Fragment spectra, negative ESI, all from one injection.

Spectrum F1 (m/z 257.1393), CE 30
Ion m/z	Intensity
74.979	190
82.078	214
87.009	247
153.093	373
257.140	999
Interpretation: Best ion formula, uncertain: C13H21O5-. Estimated probability 0.72. The spectrum may be mixed. RT 542 s.
Annotated peaks: 87.009 C3H3O3-; 153.093 C9H13O2-; 257.140 C13H21O5- precursor

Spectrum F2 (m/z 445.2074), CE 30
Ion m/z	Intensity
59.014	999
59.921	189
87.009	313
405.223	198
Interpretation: Composition C21H33O10-; not identified further. This scan alone may not settle the call. Estimated probability 0.97. The spectrum may be mixed. RT 540 s.
Annotated peaks: 59.014 C2H3O2-; 87.009 C3H3O3-

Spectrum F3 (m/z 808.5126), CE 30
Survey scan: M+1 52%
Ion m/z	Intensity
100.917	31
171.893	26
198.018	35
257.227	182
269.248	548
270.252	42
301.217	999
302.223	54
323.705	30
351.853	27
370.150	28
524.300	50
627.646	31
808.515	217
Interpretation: Probably PE 38:6, C43H74NO8P, as [M+HCOO]-. Estimated probability 0.72. RT 541 s.
Annotated peaks: 257.227 C19H29-; 269.248 C17H33O2-; 301.217 C20H29O2-; 524.300 C24H47NO9P-; 808.515 C44H75NO10P- precursor

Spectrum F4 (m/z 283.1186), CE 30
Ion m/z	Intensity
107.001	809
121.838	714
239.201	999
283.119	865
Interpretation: Composition C14H19O6-; not identified further. This scan alone may not settle the call. The spectrum may be mixed. RT 542 s.

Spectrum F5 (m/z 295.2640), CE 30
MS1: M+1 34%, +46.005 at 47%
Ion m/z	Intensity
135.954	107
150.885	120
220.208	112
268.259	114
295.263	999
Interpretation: Best ion formula, uncertain: C19H35O2-. This scan alone may not settle the call. RT 540 s.

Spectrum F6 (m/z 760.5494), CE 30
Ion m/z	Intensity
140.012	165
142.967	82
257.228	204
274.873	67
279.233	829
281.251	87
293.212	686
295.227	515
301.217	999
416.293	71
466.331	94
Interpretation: Tentatively the lipid PE O-36:2;O2 (C41H80NO9P, [M-H]-). Estimated probability 0.60. The spectrum may be mixed. RT 541 s.
Annotated peaks: 140.012 C2H7NO4P-; 257.228 C19H29-; 279.233 C18H31O2-; 293.212 C18H29O3-; 295.227 C18H31O3-; 301.217 C20H29O2-; 416.293 C22H43NO4P-; 466.331 C23H49NO6P-

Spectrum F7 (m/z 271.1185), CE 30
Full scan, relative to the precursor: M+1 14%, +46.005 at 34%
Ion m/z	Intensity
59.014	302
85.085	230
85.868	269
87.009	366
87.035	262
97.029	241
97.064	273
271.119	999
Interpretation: Composition C13H19O6-; not identified further. This scan alone may not settle the call. RT 542 s.

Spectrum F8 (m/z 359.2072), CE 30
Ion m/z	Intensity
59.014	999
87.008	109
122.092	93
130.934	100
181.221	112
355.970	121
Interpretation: Best ion formula, uncertain: C18H31O7-. Estimated probability 0.63. The spectrum may be mixed. RT 541 s.
Annotated peaks: 59.014 C2H3O2-; 87.008 C3H3O3-

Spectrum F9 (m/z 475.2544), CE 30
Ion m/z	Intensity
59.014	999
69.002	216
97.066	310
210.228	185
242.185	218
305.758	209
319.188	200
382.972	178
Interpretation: Composition C23H39O10-; not identified further. This scan alone may not settle the call. Estimated probability 0.94. The spectrum may be mixed. RT 543 s.
Annotated peaks: 59.014 C2H3O2-; 97.066 C6H9O-

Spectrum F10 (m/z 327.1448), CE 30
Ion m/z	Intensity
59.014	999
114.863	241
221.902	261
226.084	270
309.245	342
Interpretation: Best ion formula, uncertain: C16H23O7-. Estimated probability 0.69. The spectrum may be mixed. RT 543 s.
Annotated peaks: 59.014 C2H3O2-; 226.084 C11H14O5-•

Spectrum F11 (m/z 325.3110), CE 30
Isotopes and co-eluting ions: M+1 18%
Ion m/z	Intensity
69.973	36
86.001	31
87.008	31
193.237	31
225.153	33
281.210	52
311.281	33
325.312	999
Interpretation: Composition C21H41O2-; not identified further. This scan alone may not settle the call. RT 541 s.

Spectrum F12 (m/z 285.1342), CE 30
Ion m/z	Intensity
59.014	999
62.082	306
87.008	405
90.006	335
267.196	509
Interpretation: Composition C14H21O6-; not identified further. This scan alone may not settle the call. Estimated probability 0.96. The spectrum may be mixed. RT 543 s.
Annotated peaks: 59.014 C2H3O2-; 87.008 C3H3O3-

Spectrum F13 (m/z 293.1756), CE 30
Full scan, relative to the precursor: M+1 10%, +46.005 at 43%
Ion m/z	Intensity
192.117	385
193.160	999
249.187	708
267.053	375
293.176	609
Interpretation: Ion C17H25O4-, likely [M-H]- of C17H26O4; structure open. Estimated probability 0.71. RT 543 s.
Annotated peaks: 193.160 C13H21O-; 249.187 C16H25O2- (loss of CO2); 293.176 C17H25O4- precursor

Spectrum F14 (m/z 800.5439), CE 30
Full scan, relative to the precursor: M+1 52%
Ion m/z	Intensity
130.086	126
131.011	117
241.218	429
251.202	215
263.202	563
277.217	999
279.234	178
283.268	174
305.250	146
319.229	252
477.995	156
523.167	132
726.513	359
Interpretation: Best ion formula, uncertain: C43H79NO10P-. Likely class: Glycerophospholipids. Estimated probability 0.89. RT 541 s.
Annotated peaks: 131.011 CH8O5P-; 241.218 C15H29O2-; 251.202 C16H27O2-; 263.202 C17H27O2-; 277.217 C18H29O2-; 279.234 C18H31O2-

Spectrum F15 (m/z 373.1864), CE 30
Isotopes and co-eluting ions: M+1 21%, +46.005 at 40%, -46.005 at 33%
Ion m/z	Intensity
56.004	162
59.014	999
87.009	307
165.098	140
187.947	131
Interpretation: Composition C18H29O8-; not identified further. This scan alone may not settle the call. Estimated probability 0.96. RT 541 s.
Annotated peaks: 59.014 C2H3O2-; 87.009 C3H3O3-

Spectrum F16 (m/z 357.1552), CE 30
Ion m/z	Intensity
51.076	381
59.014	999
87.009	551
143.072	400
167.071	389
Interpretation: Best ion formula, uncertain: C17H25O8-. Estimated probability 0.64. The spectrum may be mixed. RT 541 s.
Annotated peaks: 59.014 C2H3O2-; 87.009 C3H3O3-; 143.072 C7H11O3-; 167.071 C9H11O3-

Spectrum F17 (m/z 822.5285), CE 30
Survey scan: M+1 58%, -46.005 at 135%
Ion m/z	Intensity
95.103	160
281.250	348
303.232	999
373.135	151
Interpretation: Best ion formula, uncertain: C43H78NNaO10P-. Another ion of the same compound would help confirm this. Estimated probability 0.81. RT 540 s.
Annotated peaks: 303.232 C20H31O2-

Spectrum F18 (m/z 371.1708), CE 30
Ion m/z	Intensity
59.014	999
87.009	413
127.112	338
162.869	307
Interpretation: Composition C18H27O8-; not identified further. This scan alone may not settle the call. Estimated probability 0.97. The spectrum may be mixed. RT 540 s.
Annotated peaks: 59.014 C2H3O2-; 87.009 C3H3O3-; 127.112 C8H15O-

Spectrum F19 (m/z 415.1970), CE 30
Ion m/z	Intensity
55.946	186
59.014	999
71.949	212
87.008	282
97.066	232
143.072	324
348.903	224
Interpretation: Best ion formula, uncertain: C20H31O9-. Estimated probability 0.71. The spectrum may be mixed. RT 541 s.
Annotated peaks: 59.014 C2H3O2-; 87.008 C3H3O3-; 97.066 C6H9O-; 143.072 C7H11O3-

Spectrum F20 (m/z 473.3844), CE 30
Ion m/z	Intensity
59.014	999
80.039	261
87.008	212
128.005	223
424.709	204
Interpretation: Best ion formula, uncertain: C27H53O6-. This scan alone may not settle the call. Estimated probability 0.82. The spectrum may be mixed. RT 540 s.
Annotated peaks: 59.014 C2H3O2-; 87.008 C3H3O3-

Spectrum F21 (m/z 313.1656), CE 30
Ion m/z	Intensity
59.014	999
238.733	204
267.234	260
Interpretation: Best ion formula, uncertain: C16H25O6-. Estimated probability 0.72. The spectrum may be mixed. RT 543 s.
Annotated peaks: 59.014 C2H3O2-

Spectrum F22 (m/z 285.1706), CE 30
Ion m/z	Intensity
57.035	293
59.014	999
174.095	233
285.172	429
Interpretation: Best ion formula, uncertain: C15H25O5-. Estimated probability 0.83. The spectrum may be mixed. RT 540 s.
Annotated peaks: 57.035 C3H5O-; 59.014 C2H3O2-; 285.172 C15H25O5- precursor

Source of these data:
Organism or sample type: Caenorhabditis elegans
MS platform: Thermo Orbitrap ID-X Tribrid
Material: whole worms (day 1 adults)
Genotype: wild type
Time: day 1 adult
Medium: NGM plates with OP50, 51 mM NaCl
Method: negative mode lipidomics, C18
Run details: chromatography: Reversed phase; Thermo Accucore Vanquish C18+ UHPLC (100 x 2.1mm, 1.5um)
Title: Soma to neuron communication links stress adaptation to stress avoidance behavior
